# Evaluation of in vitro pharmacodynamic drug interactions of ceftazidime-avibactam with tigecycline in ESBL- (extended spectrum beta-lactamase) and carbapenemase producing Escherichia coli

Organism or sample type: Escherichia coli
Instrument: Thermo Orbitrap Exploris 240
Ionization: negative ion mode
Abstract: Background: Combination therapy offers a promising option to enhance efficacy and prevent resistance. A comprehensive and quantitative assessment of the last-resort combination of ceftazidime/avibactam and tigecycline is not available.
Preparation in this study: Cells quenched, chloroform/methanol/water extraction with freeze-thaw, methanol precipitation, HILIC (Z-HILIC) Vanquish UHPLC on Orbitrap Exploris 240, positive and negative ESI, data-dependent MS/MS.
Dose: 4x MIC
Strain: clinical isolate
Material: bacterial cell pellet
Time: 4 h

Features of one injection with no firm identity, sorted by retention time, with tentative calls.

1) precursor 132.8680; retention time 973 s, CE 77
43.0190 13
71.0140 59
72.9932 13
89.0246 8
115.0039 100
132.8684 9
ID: No formula scored well. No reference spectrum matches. The spectrum may be mixed.

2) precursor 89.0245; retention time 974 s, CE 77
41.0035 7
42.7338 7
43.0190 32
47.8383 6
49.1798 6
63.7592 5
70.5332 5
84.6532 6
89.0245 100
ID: Composition C3H5O3-; not identified further. (p = 1.00).
Annotated peaks: 89.0245: precursor; 43.0190: C2H3O-; 41.0035: C2HO-

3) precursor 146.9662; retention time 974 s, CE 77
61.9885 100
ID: Reads as inorganic or metal-containing ion. A better scan would help confirm this. (p = 0.78)

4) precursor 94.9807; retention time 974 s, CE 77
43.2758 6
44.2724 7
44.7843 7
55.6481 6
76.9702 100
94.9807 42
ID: Composition CH3O3S-; not identified further. A better scan would help confirm this. (p = 0.91).
Structure candidates for CH4O3S [M-H]-, most likely first: C=S(=O)(O)O, p=0.07; Methanesulfonic acid, CS(=O)(=O)O, p=0.04; hydroxymethanesulfinic acid, O=S(O)CO, p=0.03; not listed, p=0.86
Annotated peaks: 94.9807: precursor; 76.9702: CHO2S-

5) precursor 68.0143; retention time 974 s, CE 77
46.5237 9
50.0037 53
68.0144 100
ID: Ion C3H2NO-, likely [M-H]- of C3H3NO; structure open. A better scan would help confirm this. (p = 0.85).
Annotated peaks: 68.0144: precursor; 50.0037: C3N-

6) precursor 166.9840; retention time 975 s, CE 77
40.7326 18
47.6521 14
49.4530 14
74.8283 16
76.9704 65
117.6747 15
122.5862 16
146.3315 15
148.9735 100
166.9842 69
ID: Reads as inorganic or metal-containing ion. (p = 0.80)

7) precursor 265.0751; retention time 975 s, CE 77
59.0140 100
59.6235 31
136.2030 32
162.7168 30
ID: Composition C10H17O6S-; not identified further. A better scan would help confirm this. (p = 0.94).
Annotated peaks: 59.0140: C2H3O2-

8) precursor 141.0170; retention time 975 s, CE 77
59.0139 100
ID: Best ion formula, uncertain: C4H6NaO4-. Another ion of the same compound would help confirm this. (p = 0.82).
Annotated peaks: 59.0139: C2H3O2-

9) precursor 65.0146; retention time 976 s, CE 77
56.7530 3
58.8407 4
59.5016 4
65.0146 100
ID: Composition C3HN2-; not identified further. A better scan would help confirm this.

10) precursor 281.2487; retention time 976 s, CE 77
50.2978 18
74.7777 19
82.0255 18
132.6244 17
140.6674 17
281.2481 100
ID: Composition C18H33O2-; not identified further. A better scan would help confirm this.

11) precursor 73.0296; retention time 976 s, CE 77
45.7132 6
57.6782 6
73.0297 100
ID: Best ion formula, uncertain: C3H5O2-. A better scan would help confirm this.

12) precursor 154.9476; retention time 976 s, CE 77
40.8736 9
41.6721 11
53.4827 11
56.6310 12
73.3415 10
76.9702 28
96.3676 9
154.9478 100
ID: Best ion formula, uncertain: C2H3O4S2-. A better scan would help confirm this. The spectrum may be mixed.

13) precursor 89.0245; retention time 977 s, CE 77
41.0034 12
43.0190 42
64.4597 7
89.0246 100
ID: Composition C3H5O3-; not identified further. (p = 1.00).
Annotated peaks: 89.0246: precursor; 43.0190: C2H3O-; 41.0034: C2HO-

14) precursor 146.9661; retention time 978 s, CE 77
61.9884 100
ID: Reads as inorganic or metal-containing ion. A better scan would help confirm this. (p = 0.78)

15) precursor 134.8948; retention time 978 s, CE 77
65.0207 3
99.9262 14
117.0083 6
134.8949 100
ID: Reads as inorganic or metal-containing ion. A better scan would help confirm this. (p = 0.78)

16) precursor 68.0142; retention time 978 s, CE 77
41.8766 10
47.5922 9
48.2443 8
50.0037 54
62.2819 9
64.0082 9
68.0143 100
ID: Ion C3H2NO-, likely [M-H]- of C3H3NO; structure open. (p = 0.91).
Annotated peaks: 68.0143: precursor; 50.0037: C3N-

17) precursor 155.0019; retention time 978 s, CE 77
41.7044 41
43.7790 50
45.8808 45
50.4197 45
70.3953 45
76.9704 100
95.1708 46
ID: Composition C3H7O5S-; not identified further. A better scan would help confirm this.

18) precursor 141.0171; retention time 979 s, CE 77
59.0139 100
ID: Best ion formula, uncertain: C4H6NaO4-. Another ion of the same compound would help confirm this. (p = 0.64).
Annotated peaks: 59.0139: C2H3O2-

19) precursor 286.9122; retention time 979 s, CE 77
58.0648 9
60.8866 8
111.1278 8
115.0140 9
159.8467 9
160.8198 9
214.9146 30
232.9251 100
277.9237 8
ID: Reads as inorganic or metal-containing ion. (p = 0.65)
